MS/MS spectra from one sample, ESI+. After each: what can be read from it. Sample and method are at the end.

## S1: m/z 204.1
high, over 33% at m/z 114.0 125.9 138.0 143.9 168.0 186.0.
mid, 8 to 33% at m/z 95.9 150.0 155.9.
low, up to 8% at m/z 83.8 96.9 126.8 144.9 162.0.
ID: Best ion formula, uncertain: C8H14NO5+. The call may need more than this one scan. Eluted at 56.7 min. Collision energy 35.

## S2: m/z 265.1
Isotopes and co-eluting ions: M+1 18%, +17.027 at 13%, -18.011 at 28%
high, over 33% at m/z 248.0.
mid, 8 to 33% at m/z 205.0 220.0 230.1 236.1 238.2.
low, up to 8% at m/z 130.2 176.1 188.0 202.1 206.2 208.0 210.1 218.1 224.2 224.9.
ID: Best ion formula, uncertain: C15H21O4+. The call may need more than this one scan. Eluted at 56.9 min. Collision energy 35.

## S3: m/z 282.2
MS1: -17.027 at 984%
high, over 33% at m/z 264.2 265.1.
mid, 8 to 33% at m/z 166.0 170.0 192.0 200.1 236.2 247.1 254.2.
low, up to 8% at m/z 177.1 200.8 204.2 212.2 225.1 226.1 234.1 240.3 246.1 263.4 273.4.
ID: Best ion formula, uncertain: C15H24NO4+. The call may need more than this one scan. Eluted at 57.0 min. Collision energy 35.

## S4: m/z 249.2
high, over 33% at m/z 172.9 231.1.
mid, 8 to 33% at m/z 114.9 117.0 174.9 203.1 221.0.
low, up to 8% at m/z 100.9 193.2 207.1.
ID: Best ion formula, uncertain: C13H29O4+. The call may need more than this one scan. Eluted at 57.2 min. Collision energy 35.

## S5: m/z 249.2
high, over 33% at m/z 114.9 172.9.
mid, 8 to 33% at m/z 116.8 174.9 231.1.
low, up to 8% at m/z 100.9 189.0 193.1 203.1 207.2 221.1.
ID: Best ion formula, uncertain: C13H29O4+. The call may need more than this one scan. Eluted at 57.5 min. Collision energy 35.

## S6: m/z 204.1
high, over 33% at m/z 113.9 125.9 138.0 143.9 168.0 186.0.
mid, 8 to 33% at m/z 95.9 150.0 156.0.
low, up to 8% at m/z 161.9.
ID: Best ion formula, uncertain: C8H14NO5+. The call may need more than this one scan. Eluted at 57.6 min. Collision energy 35.

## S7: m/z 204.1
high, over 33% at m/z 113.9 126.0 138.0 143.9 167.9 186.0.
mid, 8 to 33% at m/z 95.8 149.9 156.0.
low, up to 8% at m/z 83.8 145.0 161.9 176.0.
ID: Best ion formula, uncertain: C8H14NO5+. The call may need more than this one scan. Eluted at 57.7 min. Collision energy 35.

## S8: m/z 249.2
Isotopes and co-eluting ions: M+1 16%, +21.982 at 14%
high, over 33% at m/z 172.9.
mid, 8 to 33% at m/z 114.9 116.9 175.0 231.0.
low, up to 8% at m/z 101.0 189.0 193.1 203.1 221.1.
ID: Best ion formula, uncertain: C13H29O4+. The call may need more than this one scan. Eluted at 58.0 min. Collision energy 35.

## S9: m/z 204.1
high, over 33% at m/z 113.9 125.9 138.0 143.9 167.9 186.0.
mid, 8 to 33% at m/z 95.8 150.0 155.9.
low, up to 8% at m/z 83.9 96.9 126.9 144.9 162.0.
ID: Best ion formula, uncertain: C8H14NO5+. The call may need more than this one scan. Eluted at 58.1 min. Collision energy 35.

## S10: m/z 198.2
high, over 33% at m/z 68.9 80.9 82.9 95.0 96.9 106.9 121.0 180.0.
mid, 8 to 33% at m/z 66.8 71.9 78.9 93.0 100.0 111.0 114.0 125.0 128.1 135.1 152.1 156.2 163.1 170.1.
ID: Best ion formula, uncertain: C12H24NO+. The call may need more than this one scan. Eluted at 58.2 min. Collision energy 35.

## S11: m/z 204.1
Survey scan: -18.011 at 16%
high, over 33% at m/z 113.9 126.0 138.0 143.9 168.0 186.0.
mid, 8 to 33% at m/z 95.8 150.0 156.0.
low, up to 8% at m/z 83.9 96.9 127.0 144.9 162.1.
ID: Best ion formula, uncertain: C8H14NO5+. The call may need more than this one scan. Eluted at 58.3 min. Collision energy 35.

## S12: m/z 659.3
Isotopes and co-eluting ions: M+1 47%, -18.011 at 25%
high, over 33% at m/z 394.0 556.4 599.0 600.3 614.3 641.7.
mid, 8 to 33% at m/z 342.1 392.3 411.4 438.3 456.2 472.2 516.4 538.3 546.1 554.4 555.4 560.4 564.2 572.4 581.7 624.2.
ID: Best ion formula, uncertain: C35H39N4O9+. The call may need more than this one scan. Eluted at 58.3 min. Collision energy 35.

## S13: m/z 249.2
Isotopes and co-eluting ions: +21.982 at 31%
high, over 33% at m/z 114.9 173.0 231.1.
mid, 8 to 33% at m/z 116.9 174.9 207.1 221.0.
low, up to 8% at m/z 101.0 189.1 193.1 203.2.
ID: Best ion formula, uncertain: C13H29O4+. The call may need more than this one scan. Eluted at 58.6 min. Collision energy 35.

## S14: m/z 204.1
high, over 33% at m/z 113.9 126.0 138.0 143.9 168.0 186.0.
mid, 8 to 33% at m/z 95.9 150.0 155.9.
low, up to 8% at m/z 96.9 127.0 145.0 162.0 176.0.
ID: Best ion formula, uncertain: C8H14NO5+. The call may need more than this one scan. Eluted at 58.6 min. Collision energy 35.

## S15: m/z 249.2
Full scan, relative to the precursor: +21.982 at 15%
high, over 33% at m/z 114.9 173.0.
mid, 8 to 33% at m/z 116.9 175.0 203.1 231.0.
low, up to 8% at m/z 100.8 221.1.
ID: Best ion formula, uncertain: C13H29O4+. The call may need more than this one scan. Eluted at 58.7 min. Collision energy 35.

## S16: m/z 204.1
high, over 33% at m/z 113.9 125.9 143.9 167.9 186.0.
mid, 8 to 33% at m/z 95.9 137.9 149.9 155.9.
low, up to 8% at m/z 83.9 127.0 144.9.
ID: Best ion formula, uncertain: C8H14NO5+. The call may need more than this one scan. Eluted at 58.9 min. Collision energy 35.

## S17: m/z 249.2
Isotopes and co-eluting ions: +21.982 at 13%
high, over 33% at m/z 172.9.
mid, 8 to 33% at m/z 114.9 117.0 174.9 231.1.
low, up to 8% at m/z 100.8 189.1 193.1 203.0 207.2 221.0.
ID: Best ion formula, uncertain: C13H29O4+. The call may need more than this one scan. Eluted at 59.2 min. Collision energy 35.

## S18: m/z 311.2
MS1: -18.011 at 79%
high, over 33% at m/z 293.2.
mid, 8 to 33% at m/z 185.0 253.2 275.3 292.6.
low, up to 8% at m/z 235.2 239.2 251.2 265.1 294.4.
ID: Best ion formula, uncertain: C18H31O4+. The call may need more than this one scan. Eluted at 59.3 min. Collision energy 35.

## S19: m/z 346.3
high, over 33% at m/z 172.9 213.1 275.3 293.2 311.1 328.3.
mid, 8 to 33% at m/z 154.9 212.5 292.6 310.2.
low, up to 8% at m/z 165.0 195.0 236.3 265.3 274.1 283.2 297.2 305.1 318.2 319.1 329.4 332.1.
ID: Best ion formula, uncertain: C18H36NO5+. The call may need more than this one scan. Eluted at 59.3 min. Collision energy 35.

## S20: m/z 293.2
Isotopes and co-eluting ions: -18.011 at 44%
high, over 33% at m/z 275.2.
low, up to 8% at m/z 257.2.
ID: Best ion formula, uncertain: C18H29O3+. The call may need more than this one scan. Eluted at 59.3 min. Collision energy 35.

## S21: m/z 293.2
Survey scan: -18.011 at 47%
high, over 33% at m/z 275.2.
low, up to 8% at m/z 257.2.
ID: Best ion formula, uncertain: C18H29O3+. The call may need more than this one scan. Eluted at 59.4 min. Collision energy 35.

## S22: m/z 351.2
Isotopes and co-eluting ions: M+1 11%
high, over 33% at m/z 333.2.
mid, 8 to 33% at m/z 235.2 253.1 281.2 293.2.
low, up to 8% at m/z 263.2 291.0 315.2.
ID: Best ion formula, uncertain: C18H32NaO5+. The call may need more than this one scan. Eluted at 59.4 min. Collision energy 35.

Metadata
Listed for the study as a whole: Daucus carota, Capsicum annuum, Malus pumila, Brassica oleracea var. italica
Instrument: LTQ-FT (Thermo Fisher Scientific)
Sample: isolate: KDRI2022_SE62_KP010; organism: Citrus unshiu; tissue: peeled fruit
Project: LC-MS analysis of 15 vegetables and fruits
